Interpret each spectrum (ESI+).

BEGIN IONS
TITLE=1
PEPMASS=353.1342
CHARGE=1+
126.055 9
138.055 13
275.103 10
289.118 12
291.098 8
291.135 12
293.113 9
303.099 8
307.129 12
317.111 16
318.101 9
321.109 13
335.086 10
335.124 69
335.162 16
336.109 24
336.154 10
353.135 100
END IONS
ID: Composition C16H21N2O7+; not identified further. A better scan would help confirm this. Confidence 0.97. It comes off at 2.0 min.
Peak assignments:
- 126.055 C6H8NO2+
- 138.055 C7H8NO2+
- 275.103 C14H15N2O4+
- 289.118 C15H17N2O4+
- 291.098 C14H15N2O5+
- 293.113 C14H17N2O5+
- 303.099 C15H15N2O5+
- 307.129 C15H19N2O5+
- 321.109 C15H17N2O6+
- 335.124 C16H19N2O6+
- 336.109 C16H18NO7+
- 353.135 C16H21N2O7+ precursor

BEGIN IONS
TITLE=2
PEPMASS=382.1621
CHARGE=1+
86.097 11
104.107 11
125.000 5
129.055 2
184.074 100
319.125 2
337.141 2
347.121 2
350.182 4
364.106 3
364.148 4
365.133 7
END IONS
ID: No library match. Candidate ion formulas, none certain: C15H29NO8P+, score 0.62. Assuming C15H29NO8P+: main product ions: 184.074 C5H15NO4P+, 125.000 C2H6O4P+, 104.107 C5H14NO+, 86.097 C5H12N+. It comes off at 2.0 min.

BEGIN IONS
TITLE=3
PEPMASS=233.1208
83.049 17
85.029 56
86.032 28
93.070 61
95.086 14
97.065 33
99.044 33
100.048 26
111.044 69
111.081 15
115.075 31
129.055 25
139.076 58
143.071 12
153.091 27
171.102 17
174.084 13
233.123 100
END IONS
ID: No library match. No formula scored well. Fragments with one fitting formula: 171.102 C9H15O3+, 143.071 C7H11O3+, 129.055 C6H9O3+, 115.075 C6H11O2+, 111.081 C7H11O+, 99.044 C5H7O2+, 97.065 C6H9O+, 95.086 C7H11+, 85.029 C4H5O2+, 83.049 C5H7O+. It comes off at 2.0 min.

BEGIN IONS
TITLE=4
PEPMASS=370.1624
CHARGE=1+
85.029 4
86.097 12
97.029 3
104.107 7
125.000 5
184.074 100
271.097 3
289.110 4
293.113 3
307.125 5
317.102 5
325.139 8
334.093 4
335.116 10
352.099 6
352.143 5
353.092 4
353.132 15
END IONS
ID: A weak lead: LPC 6:1;O, C14H28NO8P, [M+H]+. Confidence 0.69. It comes off at 2.2 min.
Peak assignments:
- 86.097 C5H12N+
- 104.107 C5H14NO+
- 125.000 C2H6O4P+
- 184.074 C5H15NO4P+

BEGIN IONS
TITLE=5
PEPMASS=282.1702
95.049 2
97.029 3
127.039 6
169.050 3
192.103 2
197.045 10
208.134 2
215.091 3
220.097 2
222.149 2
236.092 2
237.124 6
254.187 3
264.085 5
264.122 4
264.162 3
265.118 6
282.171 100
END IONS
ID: Composition C15H24NO4+; not identified further. A better scan would help confirm this. It comes off at 2.3 min.

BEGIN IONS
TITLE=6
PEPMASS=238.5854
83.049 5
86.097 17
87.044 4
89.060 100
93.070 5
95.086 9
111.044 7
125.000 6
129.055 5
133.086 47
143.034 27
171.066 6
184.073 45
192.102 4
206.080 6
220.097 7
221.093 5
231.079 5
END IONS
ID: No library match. No formula scored well. It comes off at 2.3 min.

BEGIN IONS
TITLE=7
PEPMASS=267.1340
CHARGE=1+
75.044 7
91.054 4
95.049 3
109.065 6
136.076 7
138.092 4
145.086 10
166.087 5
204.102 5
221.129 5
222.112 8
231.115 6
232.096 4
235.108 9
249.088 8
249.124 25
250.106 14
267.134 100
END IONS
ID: Ion C13H19N2O4+, likely [M+H]+ of C13H18N2O4; structure open. Confidence 0.71. It comes off at 2.3 min.
Peak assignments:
- 75.044 C3H7O2+
- 91.054 C7H7+
- 95.049 C6H7O+
- 109.065 C7H9O+
- 136.076 C8H10NO+
- 138.092 C8H12NO+
- 145.086 C7H13O3+
- 166.087 C9H12NO2+
- 204.102 C12H14NO2+
- 221.129 C12H17N2O2+
- 222.112 C12H16NO3+
- 232.096 C13H14NO3+
- 235.108 C12H15N2O3+
- 249.124 C13H17N2O3+
- 267.134 C13H19N2O4+ precursor

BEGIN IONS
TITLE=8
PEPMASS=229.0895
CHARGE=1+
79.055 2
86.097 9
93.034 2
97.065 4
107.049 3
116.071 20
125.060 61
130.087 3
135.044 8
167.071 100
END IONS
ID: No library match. No formula scored well. Fragments with one fitting formula: 167.071 C9H11O3+, 125.060 C7H9O2+. It comes off at 2.3 min.

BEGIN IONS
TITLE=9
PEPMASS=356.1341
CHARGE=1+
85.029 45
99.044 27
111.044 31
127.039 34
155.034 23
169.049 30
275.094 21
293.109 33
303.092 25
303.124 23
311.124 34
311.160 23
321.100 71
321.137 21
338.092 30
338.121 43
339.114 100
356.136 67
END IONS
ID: Ion formula probably C16H22NO8+. A better scan would help confirm this. It comes off at 2.3 min.

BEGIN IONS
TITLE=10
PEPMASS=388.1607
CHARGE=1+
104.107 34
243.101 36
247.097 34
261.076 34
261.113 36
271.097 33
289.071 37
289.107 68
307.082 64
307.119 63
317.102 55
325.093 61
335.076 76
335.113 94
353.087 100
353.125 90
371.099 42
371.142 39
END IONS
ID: Composition C17H26NO9+; not identified further. Confidence 1.00. It comes off at 2.3 min.
Peak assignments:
- 243.101 C15H15O3+
- 247.097 C14H15O4+
- 261.076 C14H13O5+
- 261.113 C15H17O4+
- 271.097 C16H15O4+
- 289.071 C15H13O6+
- 289.107 C16H17O5+
- 307.082 C15H15O7+
- 307.119 C16H19O6+
- 317.102 C17H17O6+
- 335.113 C17H19O7+
- 353.125 C17H21O8+

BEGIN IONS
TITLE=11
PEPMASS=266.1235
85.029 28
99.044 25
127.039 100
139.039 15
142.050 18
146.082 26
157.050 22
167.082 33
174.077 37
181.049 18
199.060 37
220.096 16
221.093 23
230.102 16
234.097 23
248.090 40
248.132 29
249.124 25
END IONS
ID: Ion formula probably C10H20NO7+. Confidence 0.52. It comes off at 2.3 min.
Peak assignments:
- 85.029 C4H5O2+
- 99.044 C5H7O2+
- 127.039 C6H7O3+
- 139.039 C7H7O3+
- 142.050 C6H8NO3+
- 146.082 C6H12NO3+
- 157.050 C7H9O4+
- 174.077 C7H12NO4+
- 181.049 C9H9O4+
- 199.060 C9H11O5+
- 230.102 C10H16NO5+
- 234.097 C9H16NO6+

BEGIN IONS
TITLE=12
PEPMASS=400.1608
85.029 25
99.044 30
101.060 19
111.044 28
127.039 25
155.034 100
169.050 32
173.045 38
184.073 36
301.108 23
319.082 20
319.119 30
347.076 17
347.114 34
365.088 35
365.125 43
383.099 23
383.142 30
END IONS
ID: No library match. No formula scored well. Fragments with one fitting formula: 173.045 C7H9O5+, 169.050 C8H9O4+, 155.034 C7H7O4+, 127.039 C6H7O3+, 111.044 C6H7O2+, 101.060 C5H9O2+, 99.044 C5H7O2+, 85.029 C4H5O2+. It comes off at 2.4 min.

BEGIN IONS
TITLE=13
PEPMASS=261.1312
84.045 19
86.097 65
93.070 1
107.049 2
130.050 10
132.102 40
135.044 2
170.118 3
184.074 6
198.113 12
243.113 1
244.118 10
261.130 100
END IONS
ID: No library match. No formula scored well. Fragments with one fitting formula: 132.102 C6H14NO2+, 86.097 C5H12N+, 84.045 C4H6NO+. Commonly read as 84.045 (glutamate or glutamine fragment), though other structures fit. It comes off at 2.4 min.

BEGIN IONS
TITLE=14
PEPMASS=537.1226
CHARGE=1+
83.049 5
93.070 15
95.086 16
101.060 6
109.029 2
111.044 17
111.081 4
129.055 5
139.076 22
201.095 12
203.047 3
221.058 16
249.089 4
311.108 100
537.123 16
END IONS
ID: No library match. No formula scored well. Fragments with one fitting formula: 139.076 C8H11O2+, 111.044 C6H7O2+, 101.060 C5H9O2+, 95.086 C7H11+, 93.070 C7H9+. It comes off at 2.4 min.

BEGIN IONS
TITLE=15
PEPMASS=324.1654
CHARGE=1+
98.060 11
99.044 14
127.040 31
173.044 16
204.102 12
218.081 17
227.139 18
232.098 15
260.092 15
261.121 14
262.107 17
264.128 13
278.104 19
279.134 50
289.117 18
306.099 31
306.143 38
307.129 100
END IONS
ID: Ion formula probably C13H26NO8+. The call may need more than this one scan. It comes off at 2.4 min.

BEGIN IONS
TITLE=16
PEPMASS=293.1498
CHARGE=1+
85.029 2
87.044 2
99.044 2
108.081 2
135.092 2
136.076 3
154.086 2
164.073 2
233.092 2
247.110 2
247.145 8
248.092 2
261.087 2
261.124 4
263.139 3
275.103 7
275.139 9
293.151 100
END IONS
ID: Ion formula probably C15H21N2O4+. Confidence 0.90. It comes off at 2.4 min.
Peak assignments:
- 85.029 C4H5O2+
- 87.044 C4H7O2+
- 99.044 C5H7O2+
- 108.081 C7H10N+
- 135.092 C8H11N2+
- 136.076 C8H10NO+
- 154.086 C8H12NO2+
- 233.092 C12H13N2O3+
- 247.145 C14H19N2O2+
- 248.092 C13H14NO4+
- 261.124 C14H17N2O3+
- 263.139 C14H19N2O3+
- 275.139 C15H19N2O3+
- 293.151 C15H21N2O4+ precursor
Possible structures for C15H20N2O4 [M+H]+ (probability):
- 0.19 Epiderstatin, CC1CC(C)C(O)=NC1=CC(=O)CC1CC(=O)N=C(O)C1
- 0.03 CC1=C(N2CC(O)C3(CC4CCC(C3)N4)C2=O)COC1=O
- 0.78 other

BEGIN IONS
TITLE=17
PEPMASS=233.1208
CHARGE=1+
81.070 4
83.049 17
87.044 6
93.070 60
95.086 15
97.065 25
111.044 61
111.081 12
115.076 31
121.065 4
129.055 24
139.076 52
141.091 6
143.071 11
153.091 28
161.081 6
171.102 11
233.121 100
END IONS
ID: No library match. Candidate ion formulas, none certain: C11H21O3S+, score 0.86. Assuming C11H21O3S+: assigned ions: 171.102 C9H15O3+, 153.091 C9H13O2+, 143.071 C7H11O3+, 141.091 C8H13O2+, 139.076 C8H11O2+, 129.055 C6H9O3+, 121.065 C8H9O+, 115.076 C6H11O2+, 111.081 C7H11O+, 111.044 C6H7O2+, 97.065 C6H9O+, 95.086 C7H11+, 93.070 C7H9+, 87.044 C4H7O2+, 83.049 C5H7O+, 81.070 C6H9+. It comes off at 2.4 min.

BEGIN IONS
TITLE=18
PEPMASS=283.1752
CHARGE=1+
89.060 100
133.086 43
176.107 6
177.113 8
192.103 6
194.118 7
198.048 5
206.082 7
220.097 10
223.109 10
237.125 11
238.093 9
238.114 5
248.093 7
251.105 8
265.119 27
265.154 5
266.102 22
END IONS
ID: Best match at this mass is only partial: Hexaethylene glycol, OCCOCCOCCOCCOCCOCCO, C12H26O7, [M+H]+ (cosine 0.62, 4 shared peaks). No formula scored well. Fragments with one fitting formula: 133.086 C6H13O3+, 89.060 C4H9O2+. Commonly read as 133.086 (polyethylene glycol unit), 89.060 (polyethylene glycol unit), though other structures fit. It comes off at 2.5 min.

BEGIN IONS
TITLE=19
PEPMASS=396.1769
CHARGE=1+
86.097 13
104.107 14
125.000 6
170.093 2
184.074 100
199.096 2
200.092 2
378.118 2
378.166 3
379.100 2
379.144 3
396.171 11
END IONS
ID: A weak lead: LPC 8:2;O, C16H30NO8P, [M+H]+. Confidence 0.78. It comes off at 2.5 min.
Peak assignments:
- 86.097 C5H12N+
- 104.107 C5H14NO+
- 125.000 C2H6O4P+
- 184.074 C5H15NO4P+

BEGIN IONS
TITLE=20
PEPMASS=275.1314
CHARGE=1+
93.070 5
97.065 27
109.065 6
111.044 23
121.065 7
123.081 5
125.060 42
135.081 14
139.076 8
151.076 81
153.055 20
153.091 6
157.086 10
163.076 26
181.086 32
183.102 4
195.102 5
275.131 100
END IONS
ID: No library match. Candidate ion formulas, none certain: C13H23O4S+, score 0.88. If right, neutral C13H22O4S, [M+H]+. Assuming C13H23O4S+: peaks explained: 195.102 C11H15O3+, 183.102 C10H15O3+, 181.086 C10H13O3+, 163.076 C10H11O2+, 157.086 C8H13O3+, 153.091 C9H13O2+, 153.055 C8H9O3+, 151.076 C9H11O2+, 139.076 C8H11O2+, 135.081 C9H11O+, 125.060 C7H9O2+, 123.081 C8H11O+, 121.065 C8H9O+, 111.044 C6H7O2+, 109.065 C7H9O+, 97.065 C6H9O+, 93.070 C7H9+. It comes off at 2.6 min.

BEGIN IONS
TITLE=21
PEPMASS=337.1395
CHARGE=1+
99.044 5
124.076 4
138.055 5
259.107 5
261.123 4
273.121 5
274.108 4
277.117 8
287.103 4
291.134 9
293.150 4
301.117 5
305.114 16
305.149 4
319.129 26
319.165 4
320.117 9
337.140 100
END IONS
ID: Ion C16H21N2O6+, likely [M+H]+ of C16H20N2O6; structure open. Confidence 0.75. It comes off at 2.6 min.
Peak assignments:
- 99.044 C5H7O2+
- 124.076 C7H10NO+
- 138.055 C7H8NO2+
- 259.107 C14H15N2O3+
- 261.123 C14H17N2O3+
- 273.121 C12H19NO6+•
- 274.108 C15H16NO4+
- 287.103 C15H15N2O4+
- 291.134 C15H19N2O4+
- 293.150 C15H21N2O4+
- 305.114 C15H17N2O5+
- 319.129 C16H19N2O5+
- 337.140 C16H21N2O6+ precursor

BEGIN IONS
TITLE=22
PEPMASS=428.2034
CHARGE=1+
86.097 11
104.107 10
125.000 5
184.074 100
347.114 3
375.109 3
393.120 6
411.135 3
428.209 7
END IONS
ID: Likely the lipid LPC 9:1;O2 (C17H34NO9P, [M+H]+). Confidence 0.81. It comes off at 2.6 min.
Peak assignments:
- 86.097 C5H12N+
- 104.107 C5H14NO+
- 125.000 C2H6O4P+
- 184.074 C5H15NO4P+
- 428.209 C17H35NO9P+ precursor

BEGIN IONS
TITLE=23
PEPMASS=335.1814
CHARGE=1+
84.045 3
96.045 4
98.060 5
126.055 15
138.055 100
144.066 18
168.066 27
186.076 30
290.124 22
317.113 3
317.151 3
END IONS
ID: Ion formula probably C14H27N2O7+. Likely class: Organooxygen compounds. Confidence 0.77. It comes off at 2.6 min.
Peak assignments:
- 98.060 C5H8NO+
- 126.055 C6H8NO2+
- 138.055 C7H8NO2+
- 144.066 C6H10NO3+
- 168.066 C8H10NO3+
- 186.076 C8H12NO4+
- 290.124 C12H20NO7+

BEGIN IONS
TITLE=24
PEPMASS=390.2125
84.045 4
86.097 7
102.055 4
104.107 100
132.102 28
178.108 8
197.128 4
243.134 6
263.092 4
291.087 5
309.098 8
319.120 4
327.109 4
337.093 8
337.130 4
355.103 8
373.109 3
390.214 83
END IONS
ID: Ion formula probably C18H32NO8+. The call may need more than this one scan. Confidence 0.68. It comes off at 2.6 min.
Peak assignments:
- 178.108 C7H16NO4+
- 390.214 C18H32NO8+ precursor

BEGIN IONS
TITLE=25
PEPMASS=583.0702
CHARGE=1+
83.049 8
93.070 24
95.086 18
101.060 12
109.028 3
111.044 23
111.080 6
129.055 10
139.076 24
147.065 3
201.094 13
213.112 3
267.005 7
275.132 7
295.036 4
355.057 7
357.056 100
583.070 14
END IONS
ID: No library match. No formula scored well. Fragments with one fitting formula: 139.076 C8H11O2+, 129.055 C6H9O3+, 111.080 C7H11O+, 111.044 C6H7O2+, 101.060 C5H9O2+, 95.086 C7H11+, 93.070 C7H9+, 83.049 C5H7O+. It comes off at 2.6 min.

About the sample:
Source given for the study: Ocean Environmental Samples
Instrument: Q Exactive
This injection: method: Q Exactive
Title: 220420 EcoHABMBARI0421 EnvMetabOrbi
Repository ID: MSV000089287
